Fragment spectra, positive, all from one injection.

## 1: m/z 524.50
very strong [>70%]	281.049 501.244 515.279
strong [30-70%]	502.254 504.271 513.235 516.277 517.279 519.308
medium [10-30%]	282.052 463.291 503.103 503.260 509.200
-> Reads as siloxane background ion. This scan alone may not settle the call. RT = 439 s

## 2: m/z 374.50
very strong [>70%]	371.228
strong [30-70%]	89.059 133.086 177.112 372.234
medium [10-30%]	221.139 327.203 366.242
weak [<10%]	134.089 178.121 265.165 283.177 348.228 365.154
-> Reads as siloxane background ion. This scan alone may not settle the call. RT = 439 s

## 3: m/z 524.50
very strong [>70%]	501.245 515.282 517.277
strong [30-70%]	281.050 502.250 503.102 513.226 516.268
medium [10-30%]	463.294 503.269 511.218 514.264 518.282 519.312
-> Reads as siloxane background ion. This scan alone may not settle the call. RT = 439 s

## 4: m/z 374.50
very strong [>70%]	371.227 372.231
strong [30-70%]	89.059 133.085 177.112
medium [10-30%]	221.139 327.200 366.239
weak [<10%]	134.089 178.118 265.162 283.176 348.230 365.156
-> Reads as siloxane background ion. This scan alone may not settle the call. RT = 440 s

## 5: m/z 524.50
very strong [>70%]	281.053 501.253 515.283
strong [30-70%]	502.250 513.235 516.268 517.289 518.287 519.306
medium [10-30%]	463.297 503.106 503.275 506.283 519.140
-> Reads as siloxane background ion. This scan alone may not settle the call. RT = 440 s

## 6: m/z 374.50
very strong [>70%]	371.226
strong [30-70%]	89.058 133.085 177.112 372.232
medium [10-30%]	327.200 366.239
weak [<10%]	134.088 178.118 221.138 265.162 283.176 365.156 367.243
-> Reads as siloxane background ion. This scan alone may not settle the call. RT = 440 s

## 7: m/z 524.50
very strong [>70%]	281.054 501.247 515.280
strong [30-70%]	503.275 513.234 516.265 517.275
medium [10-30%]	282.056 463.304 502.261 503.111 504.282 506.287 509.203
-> Reads as siloxane background ion. This scan alone may not settle the call. RT = 441 s

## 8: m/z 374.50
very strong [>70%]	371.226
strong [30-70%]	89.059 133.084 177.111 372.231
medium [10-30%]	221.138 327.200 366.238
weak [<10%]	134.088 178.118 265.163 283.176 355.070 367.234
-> Reads as siloxane background ion. This scan alone may not settle the call. RT = 441 s

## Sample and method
Sample origin: Homo sapiens
Instrument: TripleTOF 5600+
Clinical group: NASH with hepatocellular carcinoma
Method: SWATH positive mode
Material: serum
Data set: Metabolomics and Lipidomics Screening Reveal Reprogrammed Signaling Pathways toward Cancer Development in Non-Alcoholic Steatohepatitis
Keywords: NASH, HCC, Cancer, Metabolomics
